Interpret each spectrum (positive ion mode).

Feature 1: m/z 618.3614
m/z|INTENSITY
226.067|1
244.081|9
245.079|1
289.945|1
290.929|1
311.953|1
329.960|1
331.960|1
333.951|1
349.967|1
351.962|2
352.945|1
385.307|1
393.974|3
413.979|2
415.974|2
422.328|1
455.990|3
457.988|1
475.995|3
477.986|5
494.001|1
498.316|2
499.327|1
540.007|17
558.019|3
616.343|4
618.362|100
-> Composition C32H53NNaO9+; not identified further. Another ion of the same compound would help confirm this. Eluted at 278 s.

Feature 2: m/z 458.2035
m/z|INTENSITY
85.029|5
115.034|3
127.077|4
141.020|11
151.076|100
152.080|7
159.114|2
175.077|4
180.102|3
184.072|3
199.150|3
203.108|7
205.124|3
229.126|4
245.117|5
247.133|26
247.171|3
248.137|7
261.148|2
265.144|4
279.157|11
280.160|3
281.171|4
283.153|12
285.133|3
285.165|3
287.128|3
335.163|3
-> Ion C21H32NO10+, likely [M+NH4]+ of C21H28O10; structure open. This scan alone may not settle the call. Confidence 0.88. Eluted at 228 s.
Ranked candidates for C21H28O10 [M+NH4]+: gamma-CEHC glucuronide, Cc1c(OC2OC(C(=O)O)C(O)C(O)C2O)cc2c(c1C)OC(C)(CCC(=O)O)CC2 16%; not listed 84%
Peaks: 85.029 C4H5O2+; 151.076 C9H11O2+; 203.108 C13H15O2+; 245.117 C15H17O3+; 247.133 C15H19O3+

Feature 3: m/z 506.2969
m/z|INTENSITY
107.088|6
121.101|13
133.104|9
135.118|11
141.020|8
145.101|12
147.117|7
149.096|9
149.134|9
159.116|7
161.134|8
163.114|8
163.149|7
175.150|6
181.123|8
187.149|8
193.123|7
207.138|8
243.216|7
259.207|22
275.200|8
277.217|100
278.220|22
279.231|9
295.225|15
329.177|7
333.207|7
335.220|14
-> Tentative composition C24H44NO10+. Another ion of the same compound would help confirm this. Confidence 0.53. Eluted at 275 s.
Peaks: 121.101 C9H13+; 135.118 C10H15+; 145.101 C11H13+; 147.117 C11H15+; 149.096 C10H13O+; 161.134 C12H17+; 163.149 C12H19+; 181.123 C11H17O2+; 187.149 C14H19+; 193.123 C12H17O2+; 207.138 C13H19O2+; 259.207 C18H27O+; 277.217 C18H29O2+

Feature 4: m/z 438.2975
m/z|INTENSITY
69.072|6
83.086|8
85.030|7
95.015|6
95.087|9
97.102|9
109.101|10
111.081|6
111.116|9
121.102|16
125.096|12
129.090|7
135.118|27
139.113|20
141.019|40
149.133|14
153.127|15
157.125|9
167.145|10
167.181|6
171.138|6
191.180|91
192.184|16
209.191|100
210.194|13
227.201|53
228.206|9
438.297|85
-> Tentative composition C26H41NNaO3+. Another ion of the same compound would help confirm this. Confidence 0.89. Eluted at 307 s.
Peaks: 83.086 C6H11+; 85.030 C4H5O2+; 97.102 C7H13+; 109.101 C8H13+; 111.081 C7H11O+; 111.116 C8H15+; 121.102 C9H13+; 125.096 C8H13O+; 135.118 C10H15+; 139.113 C9H15O+; 141.019 C7H4NNaO+•; 149.133 C11H17+; 167.145 C11H19O+; 167.181 C12H23+; 171.138 C10H19O2+; 191.180 C14H23+; 209.191 C14H25O+; 227.201 C14H27O2+; 438.297 precursor

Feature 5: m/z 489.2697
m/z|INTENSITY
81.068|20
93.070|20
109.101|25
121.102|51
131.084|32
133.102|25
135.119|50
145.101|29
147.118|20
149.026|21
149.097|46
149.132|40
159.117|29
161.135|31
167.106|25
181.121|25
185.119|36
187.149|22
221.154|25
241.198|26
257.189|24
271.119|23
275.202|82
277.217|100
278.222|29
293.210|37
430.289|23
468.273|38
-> Tentative composition C24H41O10+. Eluted at 254 s.

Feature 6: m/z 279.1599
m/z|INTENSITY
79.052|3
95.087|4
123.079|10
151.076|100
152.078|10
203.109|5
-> Tentative composition C16H23O4+. This spectrum alone may not be enough to confirm it. Confidence 0.70. Eluted at 332 s.
Peaks: 151.076 C9H11O2+

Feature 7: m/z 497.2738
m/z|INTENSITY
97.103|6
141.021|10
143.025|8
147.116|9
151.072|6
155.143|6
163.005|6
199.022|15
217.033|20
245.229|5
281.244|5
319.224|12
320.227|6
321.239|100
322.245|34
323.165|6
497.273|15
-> Composition C24H42NaO9+; not identified further. Another ion of the same compound would help confirm this. Eluted at 330 s.

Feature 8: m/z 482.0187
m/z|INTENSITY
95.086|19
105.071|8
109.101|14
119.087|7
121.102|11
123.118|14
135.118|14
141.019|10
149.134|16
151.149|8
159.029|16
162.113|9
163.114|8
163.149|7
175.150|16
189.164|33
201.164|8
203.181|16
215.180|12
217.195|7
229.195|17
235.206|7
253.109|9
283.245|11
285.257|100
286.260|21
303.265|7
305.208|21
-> Fragments with one fitting formula: 163.149 C12H19+, 162.113 C7H16NO3+, 151.149 C11H19+, 135.118 C10H15+, 123.118 C9H15+, 121.102 C9H13+, 119.087 C9H11+, 95.086 C7H11+. Eluted at 304 s.

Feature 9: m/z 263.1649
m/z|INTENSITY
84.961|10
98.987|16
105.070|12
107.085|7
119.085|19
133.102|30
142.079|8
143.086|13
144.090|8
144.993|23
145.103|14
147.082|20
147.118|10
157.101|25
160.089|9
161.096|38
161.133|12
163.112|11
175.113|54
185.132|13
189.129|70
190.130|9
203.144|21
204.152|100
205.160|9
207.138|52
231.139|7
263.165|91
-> Ion C16H23O3+, likely [M+H]+ of C16H22O3; structure open. Confidence 0.78. Eluted at 336 s.
Peaks: 105.070 C8H9+; 107.085 C8H11+; 119.085 C9H11+; 133.102 C10H13+; 143.086 C11H11+; 145.103 C11H13+; 147.082 C10H11O+; 147.118 C11H15+; 157.101 C12H13+; 161.133 C12H17+; 163.112 C11H15O+; 175.113 C12H15O+ loss of C4H8O2; 185.132 C14H17+ loss of C2H6O3; 189.129 C13H17O+ loss of C3H6O2; 203.144 C14H19O+ loss of C2H4O2; 204.152 C14H20O+•; 205.160 C14H21O+ loss of C2H2O2; 207.138 C13H19O2+ loss of C3H4O; 231.139 C15H19O2+ loss of CH4O; 263.165 precursor

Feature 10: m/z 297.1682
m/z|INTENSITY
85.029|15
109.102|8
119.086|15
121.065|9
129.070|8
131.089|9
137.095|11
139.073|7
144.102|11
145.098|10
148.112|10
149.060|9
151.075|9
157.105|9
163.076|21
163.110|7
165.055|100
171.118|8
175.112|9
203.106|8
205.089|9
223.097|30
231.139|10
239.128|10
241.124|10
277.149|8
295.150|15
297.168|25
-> Fragments with one fitting formula: 171.118 C13H15+, 148.112 C10H14N+, 145.098 C6H13N2O2+, 129.070 C10H9+, 119.086 C9H11+, 109.102 C8H13+, 85.029 C4H5O2+. Eluted at 236 s.

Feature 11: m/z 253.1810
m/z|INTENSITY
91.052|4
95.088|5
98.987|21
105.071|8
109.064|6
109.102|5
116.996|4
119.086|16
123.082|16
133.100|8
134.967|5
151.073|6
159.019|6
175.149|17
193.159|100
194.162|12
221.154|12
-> Tentative composition C15H25O3+. This spectrum alone may not be enough to confirm it. Confidence 0.64. Eluted at 356 s.
Peaks: 109.102 C8H13+; 119.086 C9H11+; 123.082 C8H11O+; 175.149 C13H19+ loss of C2H6O3; 193.159 C13H21O+ loss of C2H4O2; 221.154 C14H21O2+ loss of CH4O

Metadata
Sample origin: Homo sapiens
Acquired on: maXis
Material: urine
Treatment: before probiotic supplement
Clinical group: pregnant
Method: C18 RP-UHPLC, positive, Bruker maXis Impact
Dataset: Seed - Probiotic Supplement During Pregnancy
